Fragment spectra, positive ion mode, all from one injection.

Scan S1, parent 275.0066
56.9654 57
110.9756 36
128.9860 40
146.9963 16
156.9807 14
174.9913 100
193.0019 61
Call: Reads as metal adduct ion. Confidence 0.89. Retention time: 4.8 min.

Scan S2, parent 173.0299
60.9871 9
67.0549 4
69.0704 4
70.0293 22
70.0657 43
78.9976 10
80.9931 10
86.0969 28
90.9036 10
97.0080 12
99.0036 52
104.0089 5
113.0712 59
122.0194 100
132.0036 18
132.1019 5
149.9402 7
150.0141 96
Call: No annotation. Retention time: 4.7 min.

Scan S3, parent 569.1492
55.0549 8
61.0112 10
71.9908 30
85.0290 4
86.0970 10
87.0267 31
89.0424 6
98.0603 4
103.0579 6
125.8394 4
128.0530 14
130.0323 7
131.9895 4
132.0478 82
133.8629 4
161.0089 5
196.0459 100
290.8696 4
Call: Low-mass fragments fit 86.0970 C5H12N+, 55.0549 C4H7+. Retention time: 4.7 min.

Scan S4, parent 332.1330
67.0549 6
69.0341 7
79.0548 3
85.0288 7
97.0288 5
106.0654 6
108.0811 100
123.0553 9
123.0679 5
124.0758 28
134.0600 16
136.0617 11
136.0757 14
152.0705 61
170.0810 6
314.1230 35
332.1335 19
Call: Tentatively Pyridoxine + O-Hex, Cc1ncc(COC2OC(CO)C(O)C(O)C2O)c(CO)c1O or a related isomer (C14H21NO8, [M+H]+). Confidence 0.67. Retention time: 4.6 min.
Peak assignments: 332.1335 C14H22NO8+ precursor; 314.1230 C14H20NO7+; 170.0810 C8H12NO3+; 152.0705 C8H10NO2+; 136.0757 C8H10NO+; 136.0617 C4H10NO4+; 134.0600 C8H8NO+; 124.0758 C7H10NO+; 108.0811 C7H10N+; 106.0654 C7H8N+; 97.0288 C5H5O2+; 85.0288 C4H5O2+; 69.0341 C4H5O+; 67.0549 C5H7+
Possible structures for C14H21NO8 [M+H]+ (probability): Pyridoxine + O-Hex, Cc1ncc(COC2OC(CO)C(O)C(O)C2O)c(CO)c1O 17%; Cc1ncc(COCC2OC(O)C(O)C(O)C2O)c(CO)c1O 6%; Cc1ncc(COC2(CO)OC(CO)C(O)C2O)c(CO)c1O 4%; other 73%

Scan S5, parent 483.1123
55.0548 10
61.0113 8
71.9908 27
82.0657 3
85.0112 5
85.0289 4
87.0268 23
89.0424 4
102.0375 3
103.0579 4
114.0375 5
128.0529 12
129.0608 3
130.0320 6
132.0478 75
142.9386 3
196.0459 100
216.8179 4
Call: Tentatively (Methylsulfinyl)hexyl glucosinolate, C[S+]([O-])CCCCCCC(=NOS(=O)(=O)O)SC1OC(CO)C(O)C(O)C1O or a related isomer (C14H27NO10S3, [M+NH4]+). Confidence 0.54. Retention time: 4.6 min.
Peak assignments: 132.0478 C5H10NOS+; 130.0320 C5H8NOS+; 128.0529 C6H10NS+; 114.0375 C5H8NS+; 103.0579 C5H11S+; 87.0268 C4H7S+; 85.0112 C4H5S+; 71.9908 C2H2NS+; 61.0113 C2H5S+; 55.0548 C4H7+
Possible structures for C14H27NO10S3 [M+NH4]+ (probability): (Methylsulfinyl)hexyl glucosinolate, C[S+]([O-])CCCCCCC(=NOS(=O)(=O)O)SC1OC(CO)C(O)C(O)C1O 21%; other 79%

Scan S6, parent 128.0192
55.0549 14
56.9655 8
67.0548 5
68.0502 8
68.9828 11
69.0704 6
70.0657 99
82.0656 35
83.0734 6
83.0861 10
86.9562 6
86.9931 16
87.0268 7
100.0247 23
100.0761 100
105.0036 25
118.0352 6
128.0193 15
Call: Likely magnesium adduct ion: MgC3H6NO3+. This scan alone may not settle the call. Confidence 0.85. Retention time: 4.7 min.

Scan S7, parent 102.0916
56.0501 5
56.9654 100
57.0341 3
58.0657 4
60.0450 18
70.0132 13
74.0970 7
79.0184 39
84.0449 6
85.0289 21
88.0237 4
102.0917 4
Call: Ion formula probably C5H12NO+. Another ion of the same compound would help confirm this. Some main peaks are unassigned, so the spectrum may be mixed. Retention time: 4.6 min.

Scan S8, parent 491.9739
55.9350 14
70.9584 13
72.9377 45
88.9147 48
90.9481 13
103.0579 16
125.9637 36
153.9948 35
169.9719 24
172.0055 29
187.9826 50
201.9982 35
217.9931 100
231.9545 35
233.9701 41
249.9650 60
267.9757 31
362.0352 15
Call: Reads as inorganic or metal-containing ion. Confidence 0.80. Retention time: 4.6 min.

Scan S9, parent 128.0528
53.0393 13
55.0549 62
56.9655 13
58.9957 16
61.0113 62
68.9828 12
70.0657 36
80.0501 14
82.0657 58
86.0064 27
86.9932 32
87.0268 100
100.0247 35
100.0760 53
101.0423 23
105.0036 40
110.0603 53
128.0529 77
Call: Ion formula probably C6H10NS+. Confidence 0.56. Retention time: 4.6 min.
Peak assignments: 128.0529 C6H10NS+ precursor; 101.0423 C5H9S+; 87.0268 C4H7S+; 86.0064 C3H4NS+; 82.0657 C5H8N+; 80.0501 C5H6N+; 70.0657 C4H8N+; 61.0113 C2H5S+; 58.9957 C2H3S+; 55.0549 C4H7+; 53.0393 C4H5+

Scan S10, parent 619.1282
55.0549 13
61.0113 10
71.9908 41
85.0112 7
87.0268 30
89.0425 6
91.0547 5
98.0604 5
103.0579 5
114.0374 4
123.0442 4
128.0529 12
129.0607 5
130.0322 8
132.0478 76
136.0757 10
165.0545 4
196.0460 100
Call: Low-mass fragments fit 136.0757 C8H10NO+, 91.0547 C7H7+, 55.0549 C4H7+. Retention time: 4.7 min.

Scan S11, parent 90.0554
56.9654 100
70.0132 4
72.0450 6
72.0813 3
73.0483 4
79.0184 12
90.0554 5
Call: Ion formula probably C3H8NO2+. Some main peaks are unassigned, so the spectrum may be mixed. Retention time: 4.7 min.

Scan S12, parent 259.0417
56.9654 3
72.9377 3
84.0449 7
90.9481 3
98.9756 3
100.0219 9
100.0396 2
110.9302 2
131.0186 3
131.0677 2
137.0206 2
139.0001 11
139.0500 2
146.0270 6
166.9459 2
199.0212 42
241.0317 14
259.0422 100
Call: C8H12NaO8+; most likely C8H12O8 as [M+Na]+. No structure assigned. Confidence 0.86. Retention time: 4.7 min.
Peak assignments: 259.0422 C8H12NaO8+ precursor; 241.0317 C8H10NaO7+; 199.0212 C6H8NaO6+; 139.0001 C4H4NaO4+; 137.0206 C5H6NaO3+
Possible structures for C8H12O8 [M+Na]+ (probability): acetyl (2S,3R,4S,5R)-2,3,4,5-tetrahydroxy-6-oxohexanoate, CC(=O)OC(=O)C(O)C(O)C(O)C(O)C=O 11%; CC(=O)OC(C(=O)O)C(O)C(O)C(O)C=O (in silico) 9%; 3-acetyloxy-2,4,5-trihydroxy-6-oxohexanoic acid, CC(=O)OC(C(O)C(=O)O)C(O)C(O)C=O 9%; other 71%

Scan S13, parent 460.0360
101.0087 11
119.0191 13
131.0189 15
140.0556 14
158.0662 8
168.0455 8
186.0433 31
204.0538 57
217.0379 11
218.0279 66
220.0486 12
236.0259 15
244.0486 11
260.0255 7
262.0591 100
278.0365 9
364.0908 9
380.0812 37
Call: Likely Glucoraphanin, C[S+]([O-])CCCCC(=NOS(=O)(=O)O)SC1OC(CO)C(O)C(O)C1O or a close isomer (C12H23NO10S3, [M+Na]+). Confidence 0.75. Retention time: 4.6 min.
Peak assignments: 380.0812 C12H23NNaO7S2+; 278.0365 C6H16NO7S2+; 262.0591 C6H16NO8S+; 260.0255 C6H14NO6S2+; 244.0486 C6H14NO7S+; 217.0379 C5H13O7S+; 186.0433 C4H12NO5S+; 140.0556 C3H10NO5+
Possible structures for C12H23NO10S3 [M+Na]+ (probability): Glucoraphanin, C[S+]([O-])CCCCC(=NOS(=O)(=O)O)SC1OC(CO)C(O)C(O)C1O 39%; other 61%

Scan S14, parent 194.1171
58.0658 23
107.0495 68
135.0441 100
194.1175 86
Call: Tentatively (4-carboxyphenyl)methyl-trimethylazanium, C[N+](C)(C)Cc1ccc(C(=O)O)cc1 or a related isomer (C11H16NO2, [M]+). Confidence 0.52. Retention time: 4.7 min.
Peak assignments: 194.1175 C11H16NO2+ precursor; 135.0441 C8H7O2+; 107.0495 C7H7O+; 58.0658 C3H8N+
Possible structures for C11H16NO2 [M]+ (probability): (4-carboxyphenyl)methyl-trimethylazanium, C[N+](C)(C)Cc1ccc(C(=O)O)cc1 49%; (3-carboxyphenyl)methyl-trimethylazanium, C[N+](C)(C)Cc1cccc(C(=O)O)c1 6%; other 45%

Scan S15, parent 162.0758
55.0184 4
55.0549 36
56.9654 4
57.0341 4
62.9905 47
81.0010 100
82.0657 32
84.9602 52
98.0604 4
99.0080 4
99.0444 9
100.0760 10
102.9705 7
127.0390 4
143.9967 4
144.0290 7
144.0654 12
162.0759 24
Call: C6H12NO4+; most likely C6H11NO4 as [M+H]+. No structure assigned. Some main peaks are unassigned, so the spectrum may be mixed. Retention time: 4.7 min.

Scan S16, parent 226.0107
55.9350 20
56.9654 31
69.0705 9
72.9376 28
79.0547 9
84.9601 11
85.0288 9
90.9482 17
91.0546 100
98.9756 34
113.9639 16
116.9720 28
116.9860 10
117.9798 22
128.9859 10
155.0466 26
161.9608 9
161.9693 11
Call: Composition C7H9KNO5+; not identified further. Another ion of the same compound would help confirm this. Some main peaks are unassigned, so the spectrum may be mixed. Retention time: 4.8 min.

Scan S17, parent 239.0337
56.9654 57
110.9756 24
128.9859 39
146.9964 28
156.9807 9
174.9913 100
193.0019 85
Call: Likely calcium adduct ion: CaC8H11N2O4+. Confidence 0.84. Retention time: 4.8 min.

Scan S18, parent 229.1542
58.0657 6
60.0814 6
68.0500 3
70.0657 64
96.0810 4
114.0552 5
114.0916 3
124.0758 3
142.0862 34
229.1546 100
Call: Tentatively Tmap, CC(C(=O)N1CCCC1C(=O)[O-])[N+](C)(C)C (C11H21N2O3, [M]+). Confidence 0.69. Retention time: 4.6 min.
Peak assignments: 229.1546 C11H21N2O3+ precursor; 142.0862 C7H12NO2+; 124.0758 C7H10NO+; 114.0916 C6H12NO+; 114.0552 C5H8NO2+; 96.0810 C6H10N+; 70.0657 C4H8N+; 68.0500 C4H6N+; 60.0814 C3H10N+; 58.0657 C3H8N+
Possible structures for C11H20N2O3 [M]+ (probability): Tmap, CC(C(=O)N1CCCC1C(=O)[O-])[N+](C)(C)C 69%; other 31%

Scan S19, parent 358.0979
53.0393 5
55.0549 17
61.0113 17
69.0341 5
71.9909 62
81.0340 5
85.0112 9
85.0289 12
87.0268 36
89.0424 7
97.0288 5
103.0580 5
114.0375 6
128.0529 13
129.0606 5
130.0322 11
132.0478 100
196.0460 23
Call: Tentatively CS(=O)CCCCC(=NO)SC1OC(CO)C(O)C(O)C1O or a related isomer (C12H23NO7S2, [M+H]+). Confidence 0.55. Retention time: 4.6 min.
Peak assignments: 132.0478 C5H10NOS+; 130.0322 C5H8NOS+; 128.0529 C6H10NS+; 114.0375 C5H8NS+; 103.0580 C5H11S+; 97.0288 C5H5O2+; 89.0424 C4H9S+; 87.0268 C4H7S+; 85.0289 C4H5O2+; 85.0112 C4H5S+; 81.0340 C5H5O+; 71.9909 C2H2NS+; 69.0341 C4H5O+; 61.0113 C2H5S+; 55.0549 C4H7+; 53.0393 C4H5+
Possible structures for C12H23NO7S2 [M+H]+ (probability): CS(=O)CCCCC(=NO)SC1OC(CO)C(O)C(O)C1O 41%; other 59%

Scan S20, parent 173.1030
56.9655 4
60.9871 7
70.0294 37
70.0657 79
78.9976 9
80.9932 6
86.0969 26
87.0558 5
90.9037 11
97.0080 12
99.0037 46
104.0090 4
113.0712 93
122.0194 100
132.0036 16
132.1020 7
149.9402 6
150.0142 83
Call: C6H13N4O2+; most likely C6H12N4O2 as [M+H]+. No structure assigned. Some main peaks are unassigned, so the spectrum may be mixed. Retention time: 4.7 min.

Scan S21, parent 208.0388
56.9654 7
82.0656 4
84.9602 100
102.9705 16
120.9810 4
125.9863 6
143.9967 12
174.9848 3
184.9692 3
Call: Reads as inorganic or metal-containing ion. Confidence 0.80. Retention time: 4.7 min.

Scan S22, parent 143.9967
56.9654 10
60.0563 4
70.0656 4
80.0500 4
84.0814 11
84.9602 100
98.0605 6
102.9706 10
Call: Reads as inorganic or metal-containing ion. This scan alone may not settle the call. Confidence 0.78. Retention time: 4.6 min.

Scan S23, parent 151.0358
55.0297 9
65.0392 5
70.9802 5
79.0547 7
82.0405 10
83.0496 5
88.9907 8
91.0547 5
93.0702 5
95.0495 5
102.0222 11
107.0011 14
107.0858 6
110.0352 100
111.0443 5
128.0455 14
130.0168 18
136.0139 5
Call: Low-mass fragments fit 82.0405 C3H4N3+, 79.0547 C6H7+. Retention time: 4.6 min.

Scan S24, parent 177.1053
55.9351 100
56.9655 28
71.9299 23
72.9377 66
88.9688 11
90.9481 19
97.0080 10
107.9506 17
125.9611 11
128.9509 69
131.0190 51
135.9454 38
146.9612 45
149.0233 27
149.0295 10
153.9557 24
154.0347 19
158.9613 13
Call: Ion formula probably C7H17N2OS+. Another ion of the same compound would help confirm this. Some main peaks are unassigned, so the spectrum may be mixed. Retention time: 4.7 min.

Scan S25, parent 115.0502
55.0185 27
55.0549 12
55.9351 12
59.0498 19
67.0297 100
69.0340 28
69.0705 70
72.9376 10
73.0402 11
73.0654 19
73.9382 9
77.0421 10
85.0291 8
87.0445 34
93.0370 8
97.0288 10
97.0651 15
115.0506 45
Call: Ion formula probably C4H7N2O2+. Retention time: 4.6 min.

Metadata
Sample origin: Arabidopsis thaliana
Acquired on: Q Exactive
Study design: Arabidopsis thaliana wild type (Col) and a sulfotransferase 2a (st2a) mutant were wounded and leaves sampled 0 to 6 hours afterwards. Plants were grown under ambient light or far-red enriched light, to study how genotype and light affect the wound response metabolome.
Setting: far-red enriched light
Extract: methanol-water (1:1)
Material: leaves
Time: 6 h after wounding
Method: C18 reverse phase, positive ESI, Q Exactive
Treatment: wounding
Genotype: sulfotransferase 2a mutant
Project: Athaliana WT mutant 0-6h positive mode
Accession: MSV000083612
